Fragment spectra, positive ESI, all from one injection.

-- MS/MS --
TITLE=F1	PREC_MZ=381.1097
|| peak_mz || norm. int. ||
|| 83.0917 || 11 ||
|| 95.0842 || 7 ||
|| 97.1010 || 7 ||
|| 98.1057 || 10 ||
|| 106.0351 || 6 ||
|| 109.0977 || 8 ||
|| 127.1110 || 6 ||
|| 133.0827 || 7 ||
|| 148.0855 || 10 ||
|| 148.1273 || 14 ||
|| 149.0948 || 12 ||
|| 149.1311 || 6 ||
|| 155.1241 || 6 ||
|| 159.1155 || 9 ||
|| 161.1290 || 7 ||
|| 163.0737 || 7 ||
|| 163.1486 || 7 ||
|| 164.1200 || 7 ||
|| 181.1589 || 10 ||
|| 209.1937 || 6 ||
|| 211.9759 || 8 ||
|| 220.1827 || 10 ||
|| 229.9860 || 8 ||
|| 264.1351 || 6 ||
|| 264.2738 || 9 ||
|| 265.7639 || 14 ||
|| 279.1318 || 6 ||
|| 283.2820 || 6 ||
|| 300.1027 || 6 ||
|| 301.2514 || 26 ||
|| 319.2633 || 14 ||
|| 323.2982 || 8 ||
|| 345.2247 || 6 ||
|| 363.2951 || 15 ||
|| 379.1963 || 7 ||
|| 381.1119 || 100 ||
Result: By mass alone: 159.1155 C12H15+, 148.0855 C8H10N3+, 127.1110 C8H15O+, 97.1010 C7H13+, 95.0842 C7H11+. No confident formula. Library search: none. Retention 6.0 min.

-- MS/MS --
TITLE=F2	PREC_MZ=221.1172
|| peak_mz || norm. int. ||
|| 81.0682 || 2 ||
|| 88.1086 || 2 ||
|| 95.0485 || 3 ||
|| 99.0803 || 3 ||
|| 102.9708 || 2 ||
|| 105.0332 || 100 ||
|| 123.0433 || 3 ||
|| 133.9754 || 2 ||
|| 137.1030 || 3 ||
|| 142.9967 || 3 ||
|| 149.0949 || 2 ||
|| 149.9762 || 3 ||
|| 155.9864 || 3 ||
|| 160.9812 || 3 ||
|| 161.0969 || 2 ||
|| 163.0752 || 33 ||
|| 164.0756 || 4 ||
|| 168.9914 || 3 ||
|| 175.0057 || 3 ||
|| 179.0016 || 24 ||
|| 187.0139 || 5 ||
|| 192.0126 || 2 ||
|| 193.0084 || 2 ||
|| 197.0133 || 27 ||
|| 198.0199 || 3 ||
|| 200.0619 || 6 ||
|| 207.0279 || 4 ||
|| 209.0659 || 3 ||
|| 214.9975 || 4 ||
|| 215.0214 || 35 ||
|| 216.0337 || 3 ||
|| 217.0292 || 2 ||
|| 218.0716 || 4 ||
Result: C13H17O3+; most likely C13H16O3 as [M+H]+. No structure assigned. Likely class: Benzene and substituted derivatives. (p = 0.83). Retention 6.0 min.
Assigned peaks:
105.0332 C7H5O+
163.0752 C10H11O2+ (loss of C3H6O)

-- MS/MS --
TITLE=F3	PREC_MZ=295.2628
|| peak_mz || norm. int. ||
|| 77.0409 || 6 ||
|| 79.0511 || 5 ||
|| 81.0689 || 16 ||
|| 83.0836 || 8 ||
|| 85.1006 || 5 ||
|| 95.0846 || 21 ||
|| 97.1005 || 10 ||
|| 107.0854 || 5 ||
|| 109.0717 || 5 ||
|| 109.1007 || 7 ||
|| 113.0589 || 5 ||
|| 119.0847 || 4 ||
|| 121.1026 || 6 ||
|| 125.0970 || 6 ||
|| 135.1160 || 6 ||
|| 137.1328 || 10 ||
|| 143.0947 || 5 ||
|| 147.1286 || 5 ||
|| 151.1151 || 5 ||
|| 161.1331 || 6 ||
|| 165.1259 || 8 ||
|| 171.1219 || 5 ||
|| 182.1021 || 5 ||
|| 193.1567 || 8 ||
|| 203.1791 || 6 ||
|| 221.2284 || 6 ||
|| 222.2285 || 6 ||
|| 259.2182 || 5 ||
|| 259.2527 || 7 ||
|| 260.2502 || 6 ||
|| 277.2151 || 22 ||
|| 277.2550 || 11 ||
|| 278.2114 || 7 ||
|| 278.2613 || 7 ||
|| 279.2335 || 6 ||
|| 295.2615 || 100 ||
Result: Composition C19H35O2+; not identified further. Retention 6.1 min.

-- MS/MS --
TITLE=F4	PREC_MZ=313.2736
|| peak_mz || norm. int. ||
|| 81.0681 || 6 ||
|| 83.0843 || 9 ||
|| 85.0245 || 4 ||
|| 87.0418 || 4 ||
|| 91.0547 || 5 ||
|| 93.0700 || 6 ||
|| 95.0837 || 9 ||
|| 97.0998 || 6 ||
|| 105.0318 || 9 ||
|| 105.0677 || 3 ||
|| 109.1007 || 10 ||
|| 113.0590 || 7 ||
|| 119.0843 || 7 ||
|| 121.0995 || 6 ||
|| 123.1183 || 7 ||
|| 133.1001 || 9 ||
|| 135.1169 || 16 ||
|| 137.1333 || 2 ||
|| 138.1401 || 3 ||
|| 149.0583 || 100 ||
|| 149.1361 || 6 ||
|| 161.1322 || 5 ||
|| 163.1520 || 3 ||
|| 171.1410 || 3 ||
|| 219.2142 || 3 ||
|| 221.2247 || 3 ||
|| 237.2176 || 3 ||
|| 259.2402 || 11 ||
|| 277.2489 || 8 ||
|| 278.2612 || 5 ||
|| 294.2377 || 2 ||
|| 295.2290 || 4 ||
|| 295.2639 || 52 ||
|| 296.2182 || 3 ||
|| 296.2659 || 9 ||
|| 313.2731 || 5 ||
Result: Composition C19H37O3+; not identified further. Retention 6.1 min.

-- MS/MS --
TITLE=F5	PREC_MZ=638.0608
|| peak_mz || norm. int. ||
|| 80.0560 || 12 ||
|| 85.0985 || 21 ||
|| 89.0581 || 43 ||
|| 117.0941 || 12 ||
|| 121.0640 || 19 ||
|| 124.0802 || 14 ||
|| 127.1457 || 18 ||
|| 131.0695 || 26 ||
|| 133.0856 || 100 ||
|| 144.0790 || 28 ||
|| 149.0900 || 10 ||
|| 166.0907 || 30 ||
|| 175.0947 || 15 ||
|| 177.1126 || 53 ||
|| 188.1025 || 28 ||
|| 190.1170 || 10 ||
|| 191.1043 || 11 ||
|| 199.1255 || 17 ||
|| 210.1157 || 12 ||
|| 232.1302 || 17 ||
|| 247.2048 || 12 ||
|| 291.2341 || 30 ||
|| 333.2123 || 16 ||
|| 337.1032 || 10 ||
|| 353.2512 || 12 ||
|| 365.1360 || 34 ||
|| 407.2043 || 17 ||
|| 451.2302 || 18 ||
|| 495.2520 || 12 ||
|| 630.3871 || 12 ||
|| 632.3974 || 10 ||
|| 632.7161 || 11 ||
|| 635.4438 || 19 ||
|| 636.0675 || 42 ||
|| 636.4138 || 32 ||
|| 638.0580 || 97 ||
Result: By mass alone: 133.0856 C6H13O3+, 131.0695 C6H11O3+, 121.0640 C8H9O+. Often a marker: 133.0856 (polyethylene glycol unit); isomers are possible. No confident formula. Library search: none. Retention 6.1 min.

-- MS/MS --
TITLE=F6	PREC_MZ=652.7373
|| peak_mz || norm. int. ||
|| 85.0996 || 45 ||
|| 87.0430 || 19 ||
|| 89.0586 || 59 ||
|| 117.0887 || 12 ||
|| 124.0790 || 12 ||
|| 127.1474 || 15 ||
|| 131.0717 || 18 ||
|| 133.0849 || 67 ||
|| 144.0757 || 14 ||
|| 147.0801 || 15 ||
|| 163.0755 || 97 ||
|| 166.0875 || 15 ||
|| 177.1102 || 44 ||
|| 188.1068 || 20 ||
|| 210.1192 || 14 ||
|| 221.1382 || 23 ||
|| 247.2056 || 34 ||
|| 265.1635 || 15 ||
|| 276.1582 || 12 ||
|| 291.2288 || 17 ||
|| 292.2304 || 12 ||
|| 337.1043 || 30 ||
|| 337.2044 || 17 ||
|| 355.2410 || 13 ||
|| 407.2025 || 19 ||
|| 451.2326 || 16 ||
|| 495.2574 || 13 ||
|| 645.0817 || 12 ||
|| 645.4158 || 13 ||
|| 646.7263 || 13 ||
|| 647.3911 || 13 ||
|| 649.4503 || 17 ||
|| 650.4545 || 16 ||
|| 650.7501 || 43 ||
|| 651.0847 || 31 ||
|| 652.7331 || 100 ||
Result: By mass alone: 144.0757 C5H10N3O2+, 127.1474 C9H19+, 89.0586 C4H9O2+, 87.0430 C4H7O2+. Often a marker: 89.0586 (polyethylene glycol unit); isomers are possible. No confident formula. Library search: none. Retention 6.1 min.

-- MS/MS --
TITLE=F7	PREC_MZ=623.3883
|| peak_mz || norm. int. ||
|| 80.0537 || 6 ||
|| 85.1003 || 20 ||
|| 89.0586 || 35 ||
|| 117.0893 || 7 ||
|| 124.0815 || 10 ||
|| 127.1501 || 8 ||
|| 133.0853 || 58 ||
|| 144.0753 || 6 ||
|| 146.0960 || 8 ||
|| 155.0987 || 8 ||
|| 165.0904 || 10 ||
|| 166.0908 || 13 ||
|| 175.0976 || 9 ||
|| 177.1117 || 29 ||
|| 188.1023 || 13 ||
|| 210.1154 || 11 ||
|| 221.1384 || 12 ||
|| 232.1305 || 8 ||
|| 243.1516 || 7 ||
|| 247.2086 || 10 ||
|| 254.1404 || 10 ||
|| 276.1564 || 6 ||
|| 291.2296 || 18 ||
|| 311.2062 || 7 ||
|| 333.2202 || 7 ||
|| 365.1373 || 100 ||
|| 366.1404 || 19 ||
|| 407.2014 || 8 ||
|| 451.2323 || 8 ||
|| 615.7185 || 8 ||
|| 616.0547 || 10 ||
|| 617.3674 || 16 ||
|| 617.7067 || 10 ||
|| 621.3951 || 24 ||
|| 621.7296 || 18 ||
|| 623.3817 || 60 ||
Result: By mass alone: 146.0960 C10H12N+, 144.0753 C5H10N3O2+, 133.0853 C6H13O3+, 89.0586 C4H9O2+, 85.1003 C6H13+. Often a marker: 133.0853 (polyethylene glycol unit), 89.0586 (polyethylene glycol unit); isomers are possible. No confident formula. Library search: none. Retention 6.1 min.

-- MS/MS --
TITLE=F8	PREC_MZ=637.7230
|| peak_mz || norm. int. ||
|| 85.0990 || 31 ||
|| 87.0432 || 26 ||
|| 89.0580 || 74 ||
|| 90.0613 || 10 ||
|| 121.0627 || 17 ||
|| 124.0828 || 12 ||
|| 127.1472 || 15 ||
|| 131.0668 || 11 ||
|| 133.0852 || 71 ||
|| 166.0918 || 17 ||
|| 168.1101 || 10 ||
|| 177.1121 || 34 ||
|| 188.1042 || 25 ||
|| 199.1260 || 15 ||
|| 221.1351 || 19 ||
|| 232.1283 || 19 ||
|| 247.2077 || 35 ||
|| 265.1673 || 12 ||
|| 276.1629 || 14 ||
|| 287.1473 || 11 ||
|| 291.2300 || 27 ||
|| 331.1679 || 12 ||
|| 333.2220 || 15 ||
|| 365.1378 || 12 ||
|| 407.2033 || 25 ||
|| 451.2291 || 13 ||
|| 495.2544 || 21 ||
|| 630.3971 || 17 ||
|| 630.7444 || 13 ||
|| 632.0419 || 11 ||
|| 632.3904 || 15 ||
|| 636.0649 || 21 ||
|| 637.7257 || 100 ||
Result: By mass alone: 133.0852 C6H13O3+, 127.1472 C9H19+, 87.0432 C4H7O2+. Often a marker: 133.0852 (polyethylene glycol unit); isomers are possible. No confident formula. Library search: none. Retention 6.1 min.

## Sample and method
Organism or sample type: Homo sapiens
Instrument: maXis
Preparation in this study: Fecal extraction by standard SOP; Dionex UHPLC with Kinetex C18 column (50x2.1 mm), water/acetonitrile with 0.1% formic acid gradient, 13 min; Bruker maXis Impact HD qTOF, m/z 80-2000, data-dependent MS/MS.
Sample metadata: material: feces
Study: Danone fermentation study
